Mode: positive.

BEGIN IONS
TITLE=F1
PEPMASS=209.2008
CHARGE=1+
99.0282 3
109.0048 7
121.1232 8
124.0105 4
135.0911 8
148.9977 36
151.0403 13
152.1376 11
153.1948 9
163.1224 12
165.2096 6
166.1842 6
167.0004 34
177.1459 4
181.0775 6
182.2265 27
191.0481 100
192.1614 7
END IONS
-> No confident match or formula. It comes off at 19.1 min.

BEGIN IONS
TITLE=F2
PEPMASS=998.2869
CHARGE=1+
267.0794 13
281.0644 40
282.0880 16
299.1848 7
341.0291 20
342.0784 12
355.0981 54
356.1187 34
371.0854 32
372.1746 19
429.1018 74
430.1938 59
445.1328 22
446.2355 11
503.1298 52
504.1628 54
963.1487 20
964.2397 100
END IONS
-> Reads as siloxane background ion. A better scan would help confirm this. It comes off at 18.9 min.

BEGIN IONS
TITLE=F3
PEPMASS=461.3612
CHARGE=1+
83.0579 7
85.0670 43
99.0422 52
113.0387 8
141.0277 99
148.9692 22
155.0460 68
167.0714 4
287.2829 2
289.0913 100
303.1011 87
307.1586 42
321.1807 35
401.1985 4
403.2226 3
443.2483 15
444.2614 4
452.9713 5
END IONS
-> The ion is C29H49O4+. A better scan would help confirm this. Much of the strong signal is not assigned to this ion. It comes off at 19.6 min.

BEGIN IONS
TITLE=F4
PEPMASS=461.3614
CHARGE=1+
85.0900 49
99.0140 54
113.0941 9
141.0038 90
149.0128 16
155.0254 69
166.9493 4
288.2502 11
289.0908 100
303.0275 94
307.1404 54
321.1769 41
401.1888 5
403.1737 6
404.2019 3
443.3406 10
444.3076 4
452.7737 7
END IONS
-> Tentative composition C29H49O4+. A better scan would help confirm this. Much of the strong signal is not assigned to this ion. It comes off at 20.1 min.

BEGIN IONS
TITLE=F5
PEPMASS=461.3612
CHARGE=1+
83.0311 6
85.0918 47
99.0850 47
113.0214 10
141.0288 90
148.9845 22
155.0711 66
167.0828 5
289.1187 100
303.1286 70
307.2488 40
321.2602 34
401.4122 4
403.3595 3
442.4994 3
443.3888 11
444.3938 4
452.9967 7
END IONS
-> The ion is C29H49O4+. A better scan would help confirm this. Much of the strong signal is not assigned to this ion. It comes off at 19.2 min.

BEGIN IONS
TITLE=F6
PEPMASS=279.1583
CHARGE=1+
95.0847 9 C7H11+ loss of C9H12O4
109.1005 12 C8H13+ loss of C8H10O4
111.0437 9 C6H7O2+ loss of C10H16O2
121.1006 9 C9H13+ loss of C7H10O4
123.0805 11 C8H11O+ loss of C8H12O3
137.0960 14 C9H13O+ loss of C7H10O3
149.0232 92 C8H5O3+ loss of C8H18O
149.1322 8 C11H17+ loss of C5H6O4
191.1043 11
219.1006 8 C13H15O3+ loss of C3H8O
219.1855 18
233.1168 11 C14H17O3+ loss of C2H6O
243.1379 11 C16H19O2+ loss of 2 H2O
261.1106 9
261.1461 12
261.1834 9
261.2209 10
279.1570 100 C16H23O4+ precursor
END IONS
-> C16H23O4+; most likely C16H22O4 as [M+H]+. No structure assigned. It comes off at 19.0 min.
Ranked candidates for C16H22O4 [M+H]+: Dibutyl phthalate, CCCCOC(=O)c1ccccc1C(=O)OCCCC (0.16); Octyl hydrogen phthalate, CCCCCCCCOC(=O)c1ccccc1C(=O)O (0.07); MEHP, CCCCC(CC)COC(=O)c1ccccc1C(=O)O (0.03); none of these (0.74)

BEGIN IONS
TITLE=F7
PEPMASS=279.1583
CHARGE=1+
95.0850 13 C7H11+ loss of C9H12O4
109.1008 7 C8H13+ loss of C8H10O4
121.1009 13 C9H13+ loss of C7H10O4
123.0802 11 C8H11O+ loss of C8H12O3
137.0956 12 C9H13O+ loss of C7H10O3
149.0232 83 C8H5O3+ loss of C8H18O
159.1166 8 C12H15+ loss of C4H8O4
173.1325 6 C13H17+ loss of C3H6O4
177.1282 5 C12H17O+ loss of C4H6O3
191.1040 8
219.1861 21
221.1149 6
233.1165 13 C14H17O3+ loss of C2H6O
261.1107 7
261.1466 14 C16H21O3+ loss of H2O
261.1838 9
261.2203 14
279.1566 100 C16H23O4+ precursor
END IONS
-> C16H23O4+; most likely C16H22O4 as [M+H]+. No structure assigned. It comes off at 19.7 min.
Ranked candidates for C16H22O4 [M+H]+: Dibutyl phthalate, CCCCOC(=O)c1ccccc1C(=O)OCCCC (0.16); Octyl hydrogen phthalate, CCCCCCCCOC(=O)c1ccccc1C(=O)O (0.03); none of these (0.81)

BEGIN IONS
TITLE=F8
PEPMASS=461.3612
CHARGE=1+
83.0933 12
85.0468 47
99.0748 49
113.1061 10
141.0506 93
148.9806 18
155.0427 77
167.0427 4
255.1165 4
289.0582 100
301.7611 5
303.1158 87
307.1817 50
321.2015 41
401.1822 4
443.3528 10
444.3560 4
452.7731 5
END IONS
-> Tentative composition C29H49O4+. A better scan would help confirm this. Much of the strong signal is not assigned to this ion. It comes off at 18.5 min.

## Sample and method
Acquired on: LTQ Velos ETD
This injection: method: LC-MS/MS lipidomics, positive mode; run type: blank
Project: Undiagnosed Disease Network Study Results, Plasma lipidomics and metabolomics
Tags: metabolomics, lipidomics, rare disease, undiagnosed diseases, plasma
